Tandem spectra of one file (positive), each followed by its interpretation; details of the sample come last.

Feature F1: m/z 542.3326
intense, over 30%: 81.070 [C6H9+] 91.055 [C7H7+] 93.070 [C7H9+] 95.085 [C7H11+] 107.086 [C8H11+] 117.070 [C9H9+] 119.085 [C9H11+] 121.101 [C9H13+] 123.117 [C9H15+] 147.116 [C11H15+]
Result: Ion formula probably C28H48NO9+. A better scan would help confirm this. Estimated probability 0.76. Eluted at 160 s.

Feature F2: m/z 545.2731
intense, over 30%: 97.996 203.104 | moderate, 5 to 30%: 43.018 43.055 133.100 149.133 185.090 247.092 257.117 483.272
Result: By mass alone: 43.055 C3H7+, 43.018 C2H3O+. Eluted at 161 s.

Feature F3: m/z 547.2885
intense, over 30%: 485.288 [C27H42NaO6+ (loss of CH2O3)] 547.286 [C28H44NaO9+ precursor] | moderate, 5 to 30%: 101.072 119.084 271.168 317.171 333.164 [C17H26NaO5+] 423.287 [C26H40NaO3+] 467.276 [C27H40NaO5+ (loss of CH4O4)] 529.273 [C28H42NaO8+ (loss of H2O)]
Result: Tentatively CC=C(C)CC(C=C(C)C(O)C(C)C=C(C)C(O)C(C)C=CC(O)CC=CC(O)C(O)C(=O)O)C(=O)O or a related isomer (C28H44O9, [M+Na]+). Estimated probability 0.52. Eluted at 162 s.
Structure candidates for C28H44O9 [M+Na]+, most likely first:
CC=C(C)CC(C=C(C)C(O)C(C)C=C(C)C(O)C(C)C=CC(O)CC=CC(O)C(O)C(=O)O)C(=O)O: 0.34
something else: 0.66

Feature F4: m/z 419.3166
intense, over 30%: 57.069 [C4H9+] 71.086 [C5H11+] 85.101 [C6H13+] 149.024 [C8H5O3+] | moderate, 5 to 30%: 43.054 [C3H7+] | faint, up to 5%: 121.029 150.027
Result: Likely Diisononyl phthalate, CC(C)CCCCCCOC(=O)c1ccccc1C(=O)OCCCCCCC(C)C or a close isomer (C26H42O4, [M+H]+). A better scan would help confirm this. Estimated probability 0.70. Eluted at 163 s.
Structure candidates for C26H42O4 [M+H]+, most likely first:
Diisononyl phthalate, CC(C)CCCCCCOC(=O)c1ccccc1C(=O)OCCCCCCC(C)C: 0.70
Bis(3,5,5-trimethylhexyl) phthalate, CC(CCOC(=O)c1ccccc1C(=O)OCCC(C)CC(C)(C)C)CC(C)(C)C: 0.07
something else: 0.23

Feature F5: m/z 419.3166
intense, over 30%: 43.054 [C3H7+] 57.069 [C4H9+] 149.024 [C8H5O3+] | moderate, 5 to 30%: 65.038 [C5H5+] 71.086 [C5H11+] 85.101 [C6H13+] 121.029 [C7H5O2+] | faint, up to 5%: 93.034 [C6H5O+]
Result: Tentatively Diisononyl phthalate, CC(C)CCCCCCOC(=O)c1ccccc1C(=O)OCCCCCCC(C)C or a related isomer (C26H42O4, [M+H]+). Likely class: Benzene and substituted derivatives. Estimated probability 0.58. Eluted at 163 s.
Structure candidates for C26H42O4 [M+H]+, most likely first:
Diisononyl phthalate, CC(C)CCCCCCOC(=O)c1ccccc1C(=O)OCCCCCCC(C)C: 0.58
CC(C)CCCCCCCOC(=O)c1ccccc1C(=O)OCCCCCC(C)C: 0.06
Dinonyl phthalate, CCCCCCCCCOC(=O)c1ccccc1C(=O)OCCCCCCCCC: 0.05
Bis(3,5,5-trimethylhexyl) phthalate, CC(CCOC(=O)c1ccccc1C(=O)OCCC(C)CC(C)(C)C)CC(C)(C)C: 0.05
CC(C)CCCCCCCCOC(=O)c1ccccc1C(=O)OCCCCC(C)C: 0.04
something else: 0.22

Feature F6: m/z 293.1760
intense, over 30%: 93.070 [C7H9+] 119.086 [C9H11+] 123.080 [C8H11O+] 147.115 [C11H15+] 153.086 159.118 [C12H15+] 163.079 211.151 221.130 [C17H17+ (loss of H8O4)] 275.163 [C17H23O3+ (loss of H2O)]
Result: Ion formula probably C17H25O4+. Estimated probability 0.63. Eluted at 164 s.
Structure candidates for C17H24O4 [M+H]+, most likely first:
Trichodermin, CC(=O)OC1CC2OC3C=C(C)CCC3(C)C1(C)C21CO1: 0.14
something else: 0.86

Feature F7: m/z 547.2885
intense, over 30%: 333.168 485.289 [C27H42NaO6+ (loss of CH2O3)] 547.287 [C28H44NaO9+ precursor] | moderate, 5 to 30%: 121.102 [C9H13+] 271.167 317.171 401.200 423.288 [C26H40NaO3+] 467.273 [C27H40NaO5+ (loss of CH4O4)] 529.274 [C28H42NaO8+ (loss of H2O)]
Result: Tentatively CC=C(C)CC(C=C(C)C(O)C(C)C=C(C)C(O)C(C)C=CC(O)CC=CC(O)C(O)C(=O)O)C(=O)O or a related isomer (C28H44O9, [M+Na]+). Estimated probability 0.51. Eluted at 164 s.
Structure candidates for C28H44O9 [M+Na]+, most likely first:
CC=C(C)CC(C=C(C)C(O)C(C)C=C(C)C(O)C(C)C=CC(O)CC=CC(O)C(O)C(=O)O)C(=O)O: 0.34
something else: 0.66

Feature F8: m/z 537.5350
intense, over 30%: 281.295 [C18H37N2+] 282.278 [C18H36NO+] 299.305 [C18H39N2O+] | moderate, 5 to 30%: 283.283 537.531 [C34H69N2O2+ precursor]
Result: Tentatively N-[2-(hexadecanoylamino)ethyl]hexadecanamide, CCCCCCCCCCCCCCCC(=O)NCCNC(=O)CCCCCCCCCCCCCCC or a related isomer (C34H68N2O2, [M+H]+). Likely class: Fatty Acyls. Estimated probability 0.67. Eluted at 165 s.
Structure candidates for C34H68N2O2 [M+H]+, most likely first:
N-[2-(hexadecanoylamino)ethyl]hexadecanamide, CCCCCCCCCCCCCCCC(=O)NCCNC(=O)CCCCCCCCCCCCCCC: 0.67
something else: 0.33

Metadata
Sample origin: Penicillium phoeniceum
Instrument: 6545 Q-TOF LC/MS
Genotype: wild type
Time: 11 days
Extract: diluted in acetonitrile
Medium: CY90
Strain: DTO 259-B9
Project: Phoenicin switch: Penicillium atrosanguineum on various growth media dataset 2
Tags: Penicillium, phoenicin
MassIVE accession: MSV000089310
